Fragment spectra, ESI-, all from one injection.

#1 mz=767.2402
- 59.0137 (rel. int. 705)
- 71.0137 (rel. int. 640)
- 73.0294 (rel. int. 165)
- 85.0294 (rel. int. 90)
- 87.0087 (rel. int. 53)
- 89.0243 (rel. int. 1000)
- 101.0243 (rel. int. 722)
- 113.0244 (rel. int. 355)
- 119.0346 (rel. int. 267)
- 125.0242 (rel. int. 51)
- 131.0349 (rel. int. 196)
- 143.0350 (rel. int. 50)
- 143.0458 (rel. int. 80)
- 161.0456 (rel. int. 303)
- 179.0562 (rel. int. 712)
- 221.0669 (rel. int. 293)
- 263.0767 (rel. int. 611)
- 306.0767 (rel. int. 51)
Ion C35H43O19-, likely [M-H]- of C35H44O19; structure open. Collision energy 27.5.
Peaks: m/z 59.0137 C2H3O2- | m/z 71.0137 C3H3O2- | m/z 73.0294 C3H5O2- | m/z 85.0294 C4H5O2- | m/z 87.0087 C3H3O3- | m/z 89.0243 C3H5O3- | m/z 101.0243 C4H5O3- | m/z 113.0244 C5H5O3- | m/z 119.0346 C4H7O4- | m/z 125.0242 C6H5O3- | m/z 131.0349 C5H7O4- | m/z 143.0350 C6H7O4- | m/z 161.0456 C6H9O5- | m/z 179.0562 C6H11O6- | m/z 221.0669 C8H13O7-

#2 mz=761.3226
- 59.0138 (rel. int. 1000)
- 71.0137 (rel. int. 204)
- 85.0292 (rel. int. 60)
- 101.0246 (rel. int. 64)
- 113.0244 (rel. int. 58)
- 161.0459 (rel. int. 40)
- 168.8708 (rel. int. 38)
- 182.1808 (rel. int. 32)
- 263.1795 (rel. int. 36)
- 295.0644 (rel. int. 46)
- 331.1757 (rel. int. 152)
Fragments with one fitting formula: 113.0244 C5H5O3-, 101.0246 C4H5O3-, 85.0292 C4H5O2-, 71.0137 C3H3O2-, 59.0138 C2H3O2-. Collision energy 27.5.

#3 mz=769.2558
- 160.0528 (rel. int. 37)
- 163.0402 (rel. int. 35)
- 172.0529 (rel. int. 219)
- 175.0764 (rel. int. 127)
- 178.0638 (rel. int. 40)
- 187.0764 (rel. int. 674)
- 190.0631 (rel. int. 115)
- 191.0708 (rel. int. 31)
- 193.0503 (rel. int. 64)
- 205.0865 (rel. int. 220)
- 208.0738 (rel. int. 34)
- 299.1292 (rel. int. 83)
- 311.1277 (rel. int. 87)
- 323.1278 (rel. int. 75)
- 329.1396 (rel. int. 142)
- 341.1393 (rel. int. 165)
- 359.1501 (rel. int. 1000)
Best ion formula, uncertain: C35H45O19-. Collision energy 27.5.
Peaks: m/z 172.0529 C11H8O2-• | m/z 175.0764 C11H11O2- | m/z 187.0764 C12H11O2- | m/z 190.0631 C11H10O3-• | m/z 193.0503 C10H9O4- | m/z 205.0865 C12H13O3- | m/z 299.1292 C18H19O4- | m/z 329.1396 C19H21O5- | m/z 341.1393 C20H21O5- | m/z 359.1501 C20H23O6-

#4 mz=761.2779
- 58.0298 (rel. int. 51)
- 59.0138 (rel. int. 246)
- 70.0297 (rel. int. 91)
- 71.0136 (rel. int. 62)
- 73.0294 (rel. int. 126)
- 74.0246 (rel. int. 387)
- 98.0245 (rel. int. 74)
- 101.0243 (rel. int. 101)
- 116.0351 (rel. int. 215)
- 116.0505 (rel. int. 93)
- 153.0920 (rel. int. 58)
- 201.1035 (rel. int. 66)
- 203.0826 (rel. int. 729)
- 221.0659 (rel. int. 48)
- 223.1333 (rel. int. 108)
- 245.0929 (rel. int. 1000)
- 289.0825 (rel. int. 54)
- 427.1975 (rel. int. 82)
Fragments with one fitting formula: 116.0505 C8H6N-, 116.0351 C4H6NO3-, 101.0243 C4H5O3-, 98.0245 C4H4NO2-, 74.0246 C2H4NO2-, 73.0294 C3H5O2-, 71.0136 C3H3O2-, 70.0297 C3H4NO-, 59.0138 C2H3O2-, 58.0298 C2H4NO-. Often a marker: 74.0246 (glycinate); isomers are possible. Collision energy 27.5.

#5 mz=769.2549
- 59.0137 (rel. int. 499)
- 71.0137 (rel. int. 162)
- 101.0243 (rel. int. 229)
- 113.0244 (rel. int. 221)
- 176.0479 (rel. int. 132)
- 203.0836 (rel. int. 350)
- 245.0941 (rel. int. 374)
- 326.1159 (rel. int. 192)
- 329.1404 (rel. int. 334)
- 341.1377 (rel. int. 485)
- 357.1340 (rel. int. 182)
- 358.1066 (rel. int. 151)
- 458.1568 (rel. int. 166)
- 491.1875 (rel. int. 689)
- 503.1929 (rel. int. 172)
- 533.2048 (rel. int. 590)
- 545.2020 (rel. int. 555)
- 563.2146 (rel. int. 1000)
Fragments with one fitting formula: 113.0244 C5H5O3-, 101.0243 C4H5O3-, 71.0137 C3H3O2-, 59.0137 C2H3O2-. Often a marker: 113.0244 (hexuronic acid or hexose fragment); isomers are possible. Collision energy 27.5.

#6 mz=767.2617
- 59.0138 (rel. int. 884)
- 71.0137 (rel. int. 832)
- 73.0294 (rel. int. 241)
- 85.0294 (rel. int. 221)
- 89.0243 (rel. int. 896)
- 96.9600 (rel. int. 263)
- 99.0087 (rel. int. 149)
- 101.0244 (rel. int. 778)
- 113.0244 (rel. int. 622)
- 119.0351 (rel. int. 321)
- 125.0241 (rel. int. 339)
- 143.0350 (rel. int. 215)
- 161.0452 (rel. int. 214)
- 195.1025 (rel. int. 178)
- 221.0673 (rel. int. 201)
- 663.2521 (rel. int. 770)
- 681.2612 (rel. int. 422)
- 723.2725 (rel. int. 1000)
Ion C32H47O21-, likely [M-H]- of C32H48O21; structure open. Collision energy 27.5.
Peaks: m/z 59.0138 C2H3O2- | m/z 71.0137 C3H3O2- | m/z 73.0294 C3H5O2- | m/z 85.0294 C4H5O2- | m/z 89.0243 C3H5O3- | m/z 99.0087 C4H3O3- | m/z 101.0244 C4H5O3- | m/z 113.0244 C5H5O3- | m/z 119.0351 C4H7O4- | m/z 125.0241 C6H5O3- | m/z 143.0350 C6H7O4- | m/z 161.0452 C6H9O5- | m/z 195.1025 C11H15O3- | m/z 221.0673 C8H13O7- | m/z 663.2521 C29H43O17- | m/z 681.2612 C29H45O18- loss of C3H2O3 | m/z 723.2725 C31H47O19- loss of CO2

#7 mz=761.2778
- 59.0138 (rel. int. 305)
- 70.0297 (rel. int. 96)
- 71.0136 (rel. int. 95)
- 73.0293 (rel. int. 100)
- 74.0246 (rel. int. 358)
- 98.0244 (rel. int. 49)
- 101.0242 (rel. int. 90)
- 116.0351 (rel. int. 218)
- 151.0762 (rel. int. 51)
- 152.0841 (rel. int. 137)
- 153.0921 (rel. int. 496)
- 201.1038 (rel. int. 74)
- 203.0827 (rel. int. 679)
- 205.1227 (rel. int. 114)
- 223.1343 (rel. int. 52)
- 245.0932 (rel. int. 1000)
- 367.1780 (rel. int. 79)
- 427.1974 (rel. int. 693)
Fragments with one fitting formula: 116.0351 C4H6NO3-, 101.0242 C4H5O3-, 74.0246 C2H4NO2-, 73.0293 C3H5O2-, 71.0136 C3H3O2-, 70.0297 C3H4NO-, 59.0138 C2H3O2-. Often a marker: 74.0246 (glycinate); isomers are possible. Collision energy 27.5.

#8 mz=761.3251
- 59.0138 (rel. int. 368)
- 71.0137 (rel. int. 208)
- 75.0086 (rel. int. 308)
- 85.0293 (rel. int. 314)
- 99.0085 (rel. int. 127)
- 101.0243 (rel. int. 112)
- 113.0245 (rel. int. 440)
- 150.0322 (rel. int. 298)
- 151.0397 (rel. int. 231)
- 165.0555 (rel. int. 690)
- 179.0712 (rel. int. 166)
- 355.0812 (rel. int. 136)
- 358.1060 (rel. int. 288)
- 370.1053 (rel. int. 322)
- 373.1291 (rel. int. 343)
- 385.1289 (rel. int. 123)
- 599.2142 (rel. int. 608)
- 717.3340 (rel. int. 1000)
Best ion formula, uncertain: C35H53O18-. Collision energy 27.5.
Peaks: m/z 59.0138 C2H3O2- | m/z 71.0137 C3H3O2- | m/z 75.0086 C2H3O3- | m/z 85.0293 C4H5O2- | m/z 99.0085 C4H3O3- | m/z 101.0243 C4H5O3- | m/z 113.0245 C5H5O3- | m/z 150.0322 C8H6O3-• | m/z 151.0397 C8H7O3- | m/z 165.0555 C9H9O3- | m/z 179.0712 C10H11O3- | m/z 358.1060 C19H18O7-• | m/z 370.1053 C20H18O7-• | m/z 373.1291 C20H21O7- | m/z 385.1289 C21H21O7- | m/z 717.3340 C34H53O16- loss of CO2

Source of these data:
Organism listed for the study: Selaginella moellendorffii
Mass spectrometer: Q Exactive
Title: Reference metabolome of Selaginella moellendorffii, several tissues, redundant spectra removed
